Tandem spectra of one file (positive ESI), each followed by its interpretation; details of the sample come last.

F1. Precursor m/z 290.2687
44.059=159
45.033=35 = C2H5O+
56.049=26 = C3H6N+
57.070=159 = C4H9+
58.065=60 = C3H8N+
68.049=56 = C4H6N+
71.086=55 = C5H11+
74.059=118 = C3H8NO+
82.066=22
85.101=33 = C6H13+
88.077=89 = C4H10NO+
100.112=72 = C6H14N+
118.087=51 = C5H12NO2+
122.080=74 = C4H12NO3+
149.096=29
173.058=17
189.115=68
206.138=48
217.977=23
227.140=70
228.227=80
242.246=633 = C15H32NO+ (CH4O2 lost)
248.149=30
290.269=1000 = C16H36NO3+ (precursor)
Annotation?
Ion formula probably C16H36NO3+. (p = 0.55). tR 0.3 min.

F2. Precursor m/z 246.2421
43.055=453 = C3H7+
69.069=317 = C5H9+
106.087=74 = C4H12NO2+
124.087=227
202.216=60 = C12H28NO+ (C2H4O lost)
213.087=115
228.196=51
246.243=1000 = C14H32NO2+ (precursor)
Annotation?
Likely formula C14H31NO2 ([M+H]+, ion C14H32NO2+). A better scan would help confirm this. (p = 0.72). tR 0.4 min.
Ranked candidates for C14H28O2 [M+NH4]+: Myristic acid, CCCCCCCCCCCCCC(=O)O: 0.15; not listed: 0.85

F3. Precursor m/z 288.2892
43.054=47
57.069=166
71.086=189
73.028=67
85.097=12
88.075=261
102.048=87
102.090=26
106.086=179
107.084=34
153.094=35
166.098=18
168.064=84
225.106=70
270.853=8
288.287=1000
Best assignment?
Tentative formulas, best first: C17H38NO2+, score 0.63. Under C17H38NO2+: fragment formulas: 107.084 C8H11+, 106.086 C4H12NO2+, 102.090 C5H12NO+, 88.075 C4H10NO+, 73.028 C3H5O2+, 71.086 C5H11+, 57.069 C4H9+, 43.054 C3H7+. tR 0.4 min.

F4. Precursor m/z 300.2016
45.034=1000 = C2H5O+
57.071=49
74.061=141
83.088=33
89.060=881 = C4H9O2+
133.085=454 = C6H13O3+
143.083=127
175.147=90
177.113=154
240.194=31
243.101=97
280.020=68
What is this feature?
Likely Hexaethylene glycol, OCCOCCOCCOCCOCCOCCO (C12H26O7, [M+NH4]+). (p = 0.89). tR 0.5 min.
Ranked candidates for C12H26O7 [M+NH4]+: Hexaethylene glycol, OCCOCCOCCOCCOCCOCCO: 0.89; not listed: 0.11

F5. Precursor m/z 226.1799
43.017=101 = C2H3O+
55.053=52 = C4H7+
71.086=286 = C5H11+
79.053=337 = C6H7+
81.031=562
81.069=1000 = C6H9+
91.054=228 = C7H7+
96.078=233
100.075=133 = C5H10NO+
114.092=266 = C6H12NO+
119.048=77
128.105=430
138.126=128
147.115=136
157.072=50
163.069=51
173.132=335 = C13H17+ (2 H2O + NH3 lost)
173.159=41
180.155=400
180.203=49
181.153=161
190.154=137
Best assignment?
Ion formula probably C13H24NO2+. (p = 0.85). tR 0.6 min.
Ranked candidates for C13H23NO2 [M+H]+: 2-methyl-hexa-2,4-dienoic acid (2'S,3'S)-isoleucinol amide, CC=CC=C(C)C(=O)NC(CO)C(C)CC: 0.08; Dichotomocej A, CC=CC=C(C)C(=O)NC(CO)CC(C)C: 0.03; not listed: 0.89

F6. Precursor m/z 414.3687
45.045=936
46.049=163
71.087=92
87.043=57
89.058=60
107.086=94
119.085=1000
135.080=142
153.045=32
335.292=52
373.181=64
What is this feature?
Tentative formulas, best first: C23H48N3O3+, score 0.56. The first would be C23H47N3O3 as [M+H]+. Under C23H48N3O3+: fragment formulas: 135.080 C9H11O+, 119.085 C9H11+, 107.086 C8H11+. tR 0.6 min.

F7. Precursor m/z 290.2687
56.049=33 = C3H6N+
57.069=51 = C4H9+
58.065=233 = C3H8N+
71.086=56 = C5H11+
74.058=325
85.101=35 = C6H13+
86.061=123 = C4H8NO+
88.075=272 = C4H10NO+
106.088=65
118.087=109
139.107=67
183.091=33
203.034=57
208.126=65
216.982=17
230.047=41
242.247=809 = C15H32NO+ (CH4O2 lost)
246.241=43 = C14H32NO2+ (C2H4O lost)
272.254=53
274.215=80
290.268=1000 = C16H36NO3+ (precursor)
Identity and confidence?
Tentatively N,N-bis(2-hydroxyethyl)dodecan-1-amine oxide, CCCCCCCCCCCC[N+]([O-])(CCO)CCO or a related isomer (C16H35NO3, [M+H]+). (p = 0.60). tR 0.8 min.
Ranked candidates for C16H35NO3 [M+H]+: N,N-bis(2-hydroxyethyl)dodecan-1-amine oxide, CCCCCCCCCCCC[N+]([O-])(CCO)CCO: 0.60; not listed: 0.40

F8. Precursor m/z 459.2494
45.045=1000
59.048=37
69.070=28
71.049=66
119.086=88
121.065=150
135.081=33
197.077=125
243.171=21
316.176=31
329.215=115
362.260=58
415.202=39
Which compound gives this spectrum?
Small ions: 119.086 C9H11+. Tentative formulas, best first: C25H35N2O6+, score 0.41. tR 0.8 min.

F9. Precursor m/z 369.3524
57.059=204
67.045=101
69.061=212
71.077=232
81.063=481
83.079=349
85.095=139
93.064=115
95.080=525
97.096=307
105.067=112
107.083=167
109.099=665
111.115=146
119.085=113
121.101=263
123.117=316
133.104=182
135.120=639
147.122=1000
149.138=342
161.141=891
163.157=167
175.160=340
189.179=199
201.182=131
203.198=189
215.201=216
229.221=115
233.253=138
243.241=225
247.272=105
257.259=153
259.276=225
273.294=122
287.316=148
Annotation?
Ion formula probably C27H45+. A better scan would help confirm this. Much of the strong signal is not assigned to this ion. tR 0.9 min.

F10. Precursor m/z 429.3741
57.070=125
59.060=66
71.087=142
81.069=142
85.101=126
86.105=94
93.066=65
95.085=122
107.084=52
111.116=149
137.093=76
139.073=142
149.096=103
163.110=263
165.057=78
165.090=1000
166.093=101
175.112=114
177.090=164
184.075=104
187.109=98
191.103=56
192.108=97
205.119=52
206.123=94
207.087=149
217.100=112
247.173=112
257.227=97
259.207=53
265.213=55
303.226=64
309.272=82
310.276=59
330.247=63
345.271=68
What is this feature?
Tentative formulas, best first: C29H49O2+, score 0.67. Under C29H49O2+: peaks explained: 259.207 C18H27O+, 257.227 C19H29+, 177.090 C11H13O2+, 175.112 C12H15O+, 165.090 C10H13O2+, 149.096 C10H13O+, 111.116 C8H15+, 95.085 C7H11+, 85.101 C6H13+, 81.069 C6H9+, 57.070 C4H9+. tR 1.0 min.

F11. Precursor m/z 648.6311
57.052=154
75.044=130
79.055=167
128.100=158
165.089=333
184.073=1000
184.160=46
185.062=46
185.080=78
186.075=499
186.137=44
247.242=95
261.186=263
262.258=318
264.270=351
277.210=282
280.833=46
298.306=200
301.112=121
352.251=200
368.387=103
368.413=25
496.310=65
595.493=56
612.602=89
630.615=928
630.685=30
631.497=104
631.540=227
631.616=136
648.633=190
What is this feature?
Small ions: 79.055 C6H7+, 75.044 C3H7O2+. tR 1.0 min.

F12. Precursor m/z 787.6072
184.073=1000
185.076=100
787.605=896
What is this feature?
Ion formula probably C44H85NO8P+. The selected precursor is its M+1 isotope peak. (p = 0.63). tR 1.0 min.

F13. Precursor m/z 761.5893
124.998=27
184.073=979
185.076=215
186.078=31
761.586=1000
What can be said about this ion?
Likely the lipid PC 34:1 (C42H82NO8P, [M+H]+). The selected precursor is its M+1 isotope peak. (p = 0.87). tR 1.4 min.

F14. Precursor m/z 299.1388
71.086=58 = C5H11+
72.045=44 = C3H6NO+
81.070=23 = C6H9+
83.083=22
93.069=24 = C7H9+
109.067=24
120.078=18
142.119=25
161.074=22
163.146=25
179.084=15
182.097=22 = C13H12N+
187.121=20
193.157=15
195.131=17
196.115=33
197.105=41 = C10H15NO3+•
198.090=37 = C13H12NO+
211.122=21 = C14H15N2+ (C3H4O3 lost)
212.099=31
212.130=50 = C14H16N2+•
222.087=32
225.101=103 = C14H13N2O+ (C3H6O2 lost)
225.138=21 = C15H17N2+ (C2H2O3 lost)
226.108=23
239.115=119
240.124=61 = C15H16N2O+•
254.139=27
255.144=18
257.129=81 = C15H17N2O2+ (C2H2O lost)
271.144=219 = C16H19N2O2+ (CO lost)
272.147=24
281.125=16
282.110=25
284.112=44
299.138=1000 = C17H19N2O3+ (precursor)
What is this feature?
Likely formula C17H18N2O3 ([M+H]+, ion C17H19N2O3+). (p = 0.87). tR 1.4 min.

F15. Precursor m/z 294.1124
67.055=76 = C5H7+
71.981=195
72.080=117
77.035=31
103.053=994 = C8H7+
133.083=35
134.060=104 = C8H8NO+
137.133=48
153.127=140
234.093=374
276.100=1000 = C18H14NO2+ (H2O lost)
277.099=158
294.111=128 = C18H16NO3+ (precursor)
Identity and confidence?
Likely oxaprozin, O=C(O)CCc1nc(-c2ccccc2)c(-c2ccccc2)o1 (C18H15NO3, [M+H]+). Likely class: Azoles. (p = 0.74). tR 1.5 min.
Ranked candidates for C18H15NO3 [M+H]+: oxaprozin, O=C(O)CCc1nc(-c2ccccc2)c(-c2ccccc2)o1: 0.74; not listed: 0.26

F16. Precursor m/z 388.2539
43.018=49 = C2H3O+
45.034=583 = C2H5O+
87.044=64 = C4H7O2+
89.060=1000 = C4H9O2+
115.057=23
133.086=556 = C6H13O3+
134.086=34
170.087=23
177.112=84 = C8H17O4+
269.186=24
325.203=26
335.192=25
371.223=56
371.285=20
Annotation?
Likely Octaethylene glycol, OCCOCCOCCOCCOCCOCCOCCOCCO (C16H34O9, [M+NH4]+). Likely class: Organooxygen compounds. (p = 0.86). tR 1.5 min.
Ranked candidates for C16H34O9 [M+NH4]+: Octaethylene glycol, OCCOCCOCCOCCOCCOCCOCCOCCO: 0.86; not listed: 0.14

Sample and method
Organism: Homo sapiens
MS platform: 6545 Q-TOF LC/MS
Dose: 5 uL injection
Project: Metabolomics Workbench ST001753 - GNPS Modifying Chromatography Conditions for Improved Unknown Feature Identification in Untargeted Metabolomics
